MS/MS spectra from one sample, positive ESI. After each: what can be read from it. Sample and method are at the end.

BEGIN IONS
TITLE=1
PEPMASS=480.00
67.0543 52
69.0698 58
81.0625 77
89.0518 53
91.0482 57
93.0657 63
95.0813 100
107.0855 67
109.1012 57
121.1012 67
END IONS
Low-mass fragments fit 121.1012 C9H13+, 109.1012 C8H13+, 107.0855 C8H11+, 69.0698 C5H9+, 67.0543 C5H7+. Retention 13.2 min.

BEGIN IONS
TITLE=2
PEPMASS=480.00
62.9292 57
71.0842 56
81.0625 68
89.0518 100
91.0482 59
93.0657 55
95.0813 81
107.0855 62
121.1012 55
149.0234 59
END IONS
Low-mass fragments fit 121.1012 C9H13+, 107.0855 C8H11+. Retention 13.2 min.

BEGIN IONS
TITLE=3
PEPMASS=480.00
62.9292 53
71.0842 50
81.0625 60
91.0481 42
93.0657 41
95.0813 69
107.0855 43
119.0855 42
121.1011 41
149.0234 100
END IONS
Low-mass fragments fit 121.1011 C9H13+, 119.0855 C9H11+, 107.0855 C8H11+. Retention 13.3 min.

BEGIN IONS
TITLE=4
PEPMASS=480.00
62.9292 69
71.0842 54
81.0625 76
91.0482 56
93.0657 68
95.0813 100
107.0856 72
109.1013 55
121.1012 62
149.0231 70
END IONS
Low-mass fragments fit 149.0231 C8H5O3+, 121.1012 C9H13+, 109.1013 C8H13+, 107.0856 C8H11+. Often a marker: 149.0231 (phthalate); isomers are possible. Retention 13.3 min.

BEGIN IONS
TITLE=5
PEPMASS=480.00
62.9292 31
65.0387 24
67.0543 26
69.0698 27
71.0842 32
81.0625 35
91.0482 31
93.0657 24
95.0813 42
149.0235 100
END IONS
Low-mass fragments fit 69.0698 C5H9+, 67.0543 C5H7+, 65.0387 C5H5+. Retention 13.2 min.

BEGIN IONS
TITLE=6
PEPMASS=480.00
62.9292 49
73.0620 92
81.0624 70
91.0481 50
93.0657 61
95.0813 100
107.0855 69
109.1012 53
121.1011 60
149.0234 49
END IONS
Low-mass fragments fit 121.1011 C9H13+, 109.1012 C8H13+, 107.0855 C8H11+. Retention 13.3 min.

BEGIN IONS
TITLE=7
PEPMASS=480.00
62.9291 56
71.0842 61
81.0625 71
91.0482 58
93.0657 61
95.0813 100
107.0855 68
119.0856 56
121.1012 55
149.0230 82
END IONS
Low-mass fragments fit 149.0230 C8H5O3+, 121.1012 C9H13+, 119.0856 C9H11+, 107.0855 C8H11+. Often a marker: 149.0230 (phthalate); isomers are possible. Retention 13.3 min.

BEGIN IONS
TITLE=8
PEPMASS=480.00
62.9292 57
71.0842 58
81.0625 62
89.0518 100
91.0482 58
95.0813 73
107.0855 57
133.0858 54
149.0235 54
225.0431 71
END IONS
Low-mass fragments fit 133.0858 C6H13O3+, 107.0855 C8H11+. Often a marker: 133.0858 (polyethylene glycol unit); isomers are possible. Retention 13.2 min.

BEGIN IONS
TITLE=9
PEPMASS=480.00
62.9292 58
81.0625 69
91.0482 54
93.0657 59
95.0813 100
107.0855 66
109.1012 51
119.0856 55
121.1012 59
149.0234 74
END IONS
Low-mass fragments fit 121.1012 C9H13+, 119.0856 C9H11+, 109.1012 C8H13+, 107.0855 C8H11+. Retention 13.3 min.

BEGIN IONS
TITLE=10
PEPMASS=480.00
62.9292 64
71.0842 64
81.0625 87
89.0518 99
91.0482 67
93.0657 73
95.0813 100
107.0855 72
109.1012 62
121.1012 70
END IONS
Low-mass fragments fit 121.1012 C9H13+, 109.1012 C8H13+, 107.0855 C8H11+. Retention 13.2 min.

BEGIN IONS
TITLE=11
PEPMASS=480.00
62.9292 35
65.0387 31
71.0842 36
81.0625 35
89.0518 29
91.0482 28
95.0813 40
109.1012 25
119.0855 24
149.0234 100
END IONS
Low-mass fragments fit 119.0855 C9H11+, 109.1012 C8H13+, 65.0387 C5H5+. Retention 13.3 min.

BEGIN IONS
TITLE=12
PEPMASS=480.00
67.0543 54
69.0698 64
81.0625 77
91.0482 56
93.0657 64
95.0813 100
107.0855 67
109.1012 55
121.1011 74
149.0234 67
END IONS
Low-mass fragments fit 121.1011 C9H13+, 109.1012 C8H13+, 107.0855 C8H11+, 69.0698 C5H9+, 67.0543 C5H7+. Retention 13.2 min.

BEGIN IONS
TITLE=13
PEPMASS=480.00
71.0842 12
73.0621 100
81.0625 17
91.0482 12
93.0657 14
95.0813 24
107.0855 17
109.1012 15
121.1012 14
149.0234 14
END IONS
Low-mass fragments fit 121.1012 C9H13+, 109.1012 C8H13+, 107.0855 C8H11+. Retention 13.3 min.

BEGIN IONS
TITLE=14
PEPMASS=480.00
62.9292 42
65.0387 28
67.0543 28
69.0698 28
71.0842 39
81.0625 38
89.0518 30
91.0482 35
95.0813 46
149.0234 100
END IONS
Low-mass fragments fit 69.0698 C5H9+, 67.0543 C5H7+, 65.0387 C5H5+. Retention 13.3 min.

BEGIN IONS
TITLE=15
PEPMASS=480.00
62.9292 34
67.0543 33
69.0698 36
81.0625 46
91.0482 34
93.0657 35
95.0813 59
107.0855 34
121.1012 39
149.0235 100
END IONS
Low-mass fragments fit 121.1012 C9H13+, 107.0855 C8H11+, 69.0698 C5H9+, 67.0543 C5H7+. Retention 13.2 min.

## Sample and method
Study organism: Water
Material: drinking water passive sampler extract
Method: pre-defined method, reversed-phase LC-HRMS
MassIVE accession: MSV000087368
